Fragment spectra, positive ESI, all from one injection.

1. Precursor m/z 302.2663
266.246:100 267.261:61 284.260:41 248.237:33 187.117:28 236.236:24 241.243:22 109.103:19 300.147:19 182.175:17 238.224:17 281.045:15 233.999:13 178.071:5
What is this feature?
Ion formula probably C17H36NO3+. This scan alone may not settle the call. Elutes at 281 s.

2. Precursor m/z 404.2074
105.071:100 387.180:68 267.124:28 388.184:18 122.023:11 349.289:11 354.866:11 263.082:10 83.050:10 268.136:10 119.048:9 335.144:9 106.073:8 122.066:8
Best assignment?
Ion formula probably C22H30NO6+. This scan alone may not settle the call. Elutes at 288 s.

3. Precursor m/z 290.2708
290.269:100[precursor] 242.247:55[C15H32NO+] 115.074:21 137.132:20[C10H17+] 245.114:15 288.289:14 156.997:11 273.262:7 88.072:4
Best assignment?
Ion formula probably C16H36NO3+. This scan alone may not settle the call. Elutes at 289 s.

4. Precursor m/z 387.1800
105.070:100[C8H9+] 387.181:15[precursor] 121.064:13[C8H9O+] 106.074:6 129.054:4[C6H9O3+] 267.121:3 93.067:2 119.049:2 147.066:2 127.041:1 281.105:1
Identity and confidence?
[M+H]+ of C22H26O6; best candidate, uncertain: Cc1ccc(C2OC3COC(c4ccc(C)cc4)OC3C(C(O)CO)O2)cc1. Elutes at 290 s.
Possible structures for C22H26O6 [M+H]+ (probability): Cc1ccc(C2OC3COC(c4ccc(C)cc4)OC3C(C(O)CO)O2)cc1 51% | Cc1ccc(C2OCC(C3OC(c4ccc(C)cc4)OC3C(O)CO)O2)cc1 5% | Cc1ccc(C2OCC(C(O)C(O)C3COC(c4ccc(C)cc4)O3)O2)cc1 4% | not listed 40%

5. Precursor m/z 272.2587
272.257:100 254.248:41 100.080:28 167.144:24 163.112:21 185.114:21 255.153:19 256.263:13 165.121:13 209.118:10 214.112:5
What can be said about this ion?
Ion formula C16H34NO2+; adduct and structure open. Elutes at 292 s.

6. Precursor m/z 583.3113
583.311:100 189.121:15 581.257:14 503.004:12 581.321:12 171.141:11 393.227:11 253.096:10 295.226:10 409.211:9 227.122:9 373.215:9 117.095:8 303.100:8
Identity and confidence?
Ion formula probably C28H48NaO11+. This ion alone may not settle the call. Elutes at 304 s.

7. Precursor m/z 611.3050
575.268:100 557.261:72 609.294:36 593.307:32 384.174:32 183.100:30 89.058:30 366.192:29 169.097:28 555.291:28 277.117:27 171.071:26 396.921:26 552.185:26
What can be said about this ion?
Ion formula probably C29H48NaO12+. This ion alone may not settle the call. Elutes at 305 s.

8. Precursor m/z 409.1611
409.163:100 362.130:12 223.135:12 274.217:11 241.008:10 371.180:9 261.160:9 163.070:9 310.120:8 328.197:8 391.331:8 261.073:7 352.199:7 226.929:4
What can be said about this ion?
Ion formula probably C22H26NaO6+. This scan alone may not settle the call. Elutes at 306 s.

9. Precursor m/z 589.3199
227.127:100[C12H19O4+] 571.312:69[C29H47O11+] 401.215:68[C20H33O8+] 402.225:64[C20H34O8+•] 415.231:64[C21H35O8+] 383.210:48 553.305:41 397.227:37 213.113:35[C11H17O4+] 416.238:27[C21H36O8+•] 245.136:27 572.308:25 171.103:21 556.307:16
What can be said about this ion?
Ion formula probably C29H49O12+. Elutes at 308 s.

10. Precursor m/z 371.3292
268.262:100[C17H34NO+] 269.267:18 371.327:17[precursor] 230.922:3 124.992:2 270.276:2 227.070:2 229.140:2 369.294:2 268.173:2 212.213:2 211.208:2 369.250:2 237.139:2
Best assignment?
Ion formula probably C21H43N2O3+. This scan alone may not settle the call. Elutes at 316 s.

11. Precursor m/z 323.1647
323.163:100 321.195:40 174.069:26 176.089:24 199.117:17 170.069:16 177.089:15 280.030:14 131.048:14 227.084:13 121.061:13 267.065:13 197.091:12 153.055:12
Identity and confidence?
Ion formula C21H23O3+; adduct and structure open. This scan alone may not settle the call. Much of the strong signal is not assigned to this ion. Elutes at 320 s.

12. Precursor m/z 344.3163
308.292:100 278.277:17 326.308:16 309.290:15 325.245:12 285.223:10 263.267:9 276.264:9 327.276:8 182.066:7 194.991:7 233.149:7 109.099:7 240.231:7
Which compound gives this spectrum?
Ion formula C20H42NO3+; adduct and structure open. Elutes at 323 s.

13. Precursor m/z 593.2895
575.280:100[C38H39O5+] 593.287:98[precursor] 576.282:42 211.076:30[C14H11O2+] 311.125:25[C19H19O4+] 224.076:23 279.138:20[C19H19O2+] 239.072:18 263.134:18 241.090:17 264.143:17 203.107:16[C13H15O2+] 207.076:13 225.092:13[C15H13O2+]
Identity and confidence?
Ion formula probably C38H41O6+. This scan alone may not settle the call. Elutes at 324 s.

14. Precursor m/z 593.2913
593.291:100[precursor] 575.282:84[C38H39O5+] 576.283:48[C38H40O5+•] 311.129:21[C19H19O4+] 313.145:17[C19H21O4+] 177.114:13 577.280:13 211.080:13 225.093:13 265.081:11 279.145:11 241.079:11 239.068:10[C15H11O3+] 557.272:9[C38H37O4+]
What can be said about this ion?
Ion formula probably C38H41O6+. This scan alone may not settle the call. Elutes at 325 s.

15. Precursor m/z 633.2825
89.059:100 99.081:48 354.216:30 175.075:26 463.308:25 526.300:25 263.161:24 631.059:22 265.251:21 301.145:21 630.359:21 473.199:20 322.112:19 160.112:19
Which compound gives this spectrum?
Low-mass fragments fit 160.112 C11H14N+, 89.059 C4H9O2+. Possible markers: 89.059 (polyethylene glycol unit). Elutes at 325 s.

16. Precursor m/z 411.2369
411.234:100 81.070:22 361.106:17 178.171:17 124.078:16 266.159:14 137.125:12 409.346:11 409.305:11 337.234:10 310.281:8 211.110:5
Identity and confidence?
Neutral losses: C2H2O3 to 337.234. Low-mass fragments fit 81.070 C6H9+. Elutes at 335 s.

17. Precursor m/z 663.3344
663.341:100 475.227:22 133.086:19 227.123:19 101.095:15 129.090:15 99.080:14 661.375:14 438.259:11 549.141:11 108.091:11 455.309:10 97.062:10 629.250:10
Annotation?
Low-mass fragments fit 133.086 C6H13O3+. Possible markers: 133.086 (polyethylene glycol unit). Elutes at 338 s.

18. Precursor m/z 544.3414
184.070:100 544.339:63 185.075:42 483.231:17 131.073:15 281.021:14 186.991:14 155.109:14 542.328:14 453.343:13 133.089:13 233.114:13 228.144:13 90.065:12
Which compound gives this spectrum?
Ion formula probably C28H51NO7P+. This scan alone may not settle the call. Elutes at 339 s.

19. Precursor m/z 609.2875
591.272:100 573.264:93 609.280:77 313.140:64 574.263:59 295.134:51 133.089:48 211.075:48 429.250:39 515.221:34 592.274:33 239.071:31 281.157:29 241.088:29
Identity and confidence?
Neutral losses: 2 H2O to 573.264. Elutes at 342 s.

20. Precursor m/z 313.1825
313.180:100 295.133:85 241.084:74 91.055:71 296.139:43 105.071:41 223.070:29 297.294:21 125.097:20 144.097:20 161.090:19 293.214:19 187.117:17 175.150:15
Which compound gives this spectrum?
Low-mass fragments fit 125.097 C8H13O+, 91.055 C7H7+. Possible markers: 91.055 (benzyl or tropylium). Elutes at 342 s.

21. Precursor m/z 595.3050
559.288:100[C38H39O4+] 560.284:40 187.114:24 577.295:22[C38H41O5+] 263.144:22[C19H19O+] 279.138:21[C19H19O2+] 409.213:16[C29H29O2+] 237.092:14[C16H13O2+] 223.072:13 578.300:12[C38H42O5+•] 275.140:10 575.270:10 313.144:10[C19H21O4+] 449.238:9
Identity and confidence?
Ion C38H43O6+, likely [M+H]+ of C38H42O6; structure open. This scan alone may not settle the call. Elutes at 346 s.

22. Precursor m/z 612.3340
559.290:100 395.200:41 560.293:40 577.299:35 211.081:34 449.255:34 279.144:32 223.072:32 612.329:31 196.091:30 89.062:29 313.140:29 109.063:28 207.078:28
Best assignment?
Neutral losses: H2O + NH3 to 577.299. Elutes at 346 s.

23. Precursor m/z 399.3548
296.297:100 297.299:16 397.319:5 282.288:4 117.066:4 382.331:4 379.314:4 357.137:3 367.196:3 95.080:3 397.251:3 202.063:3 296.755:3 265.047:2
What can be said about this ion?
Ion formula C23H47N2O3+; adduct and structure open. This scan alone may not settle the call. Elutes at 349 s.

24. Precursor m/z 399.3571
296.295:100[C19H38NO+] 297.296:21 399.357:19[precursor] 298.300:5 239.237:2 187.116:1 296.252:1
Annotation?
Likely pendecamaine, CCCCCCCCCCCCCCCC(=O)NCCC[N+](C)(C)CC(=O)[O-] or a close isomer (C23H46N2O3, [M+H]+). Class: Carboxylic acids and derivatives. Elutes at 351 s.
Possible structures for C23H46N2O3 [M+H]+ (probability): pendecamaine, CCCCCCCCCCCCCCCC(=O)NCCC[N+](C)(C)CC(=O)[O-] 80% | not listed 20%

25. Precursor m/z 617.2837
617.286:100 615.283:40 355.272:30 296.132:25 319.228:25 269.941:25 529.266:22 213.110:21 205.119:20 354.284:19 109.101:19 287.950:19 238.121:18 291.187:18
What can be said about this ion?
Ion formula probably C38H42NaO6+. This ion alone may not settle the call. Elutes at 356 s.

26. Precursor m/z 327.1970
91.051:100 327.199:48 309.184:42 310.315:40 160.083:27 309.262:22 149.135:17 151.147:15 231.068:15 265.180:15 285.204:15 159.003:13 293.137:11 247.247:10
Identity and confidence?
Ion formula probably C18H31O3S+. This scan alone may not settle the call. Much of the strong signal is not assigned to this ion. Elutes at 361 s.

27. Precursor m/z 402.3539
283.263:100[C18H35O2+] 402.357:47[precursor] 284.265:16 400.336:13 135.116:5[C10H15+] 329.197:5 259.252:4 341.194:3 202.168:3 359.176:3 281.264:3
Annotation?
Ion formula probably C23H48NO4+. This scan alone may not settle the call. Elutes at 362 s.

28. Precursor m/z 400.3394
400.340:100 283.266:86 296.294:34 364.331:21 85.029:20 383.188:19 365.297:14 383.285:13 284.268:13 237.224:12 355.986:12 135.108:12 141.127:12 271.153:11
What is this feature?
Ion formula C23H46NO4+; adduct and structure open. This scan alone may not settle the call. Elutes at 363 s.

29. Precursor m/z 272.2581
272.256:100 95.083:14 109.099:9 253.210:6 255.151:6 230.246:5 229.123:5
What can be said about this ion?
Ion formula C16H34NO2+; adduct and structure open. Elutes at 364 s.

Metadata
Species: Homo sapiens
MS platform: maXis
Study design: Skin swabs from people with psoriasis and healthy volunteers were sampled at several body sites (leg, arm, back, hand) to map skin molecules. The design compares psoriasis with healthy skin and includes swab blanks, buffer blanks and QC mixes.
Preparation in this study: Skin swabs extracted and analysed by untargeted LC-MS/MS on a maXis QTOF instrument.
Material: skin swab
Clinical group: psoriasis
Project: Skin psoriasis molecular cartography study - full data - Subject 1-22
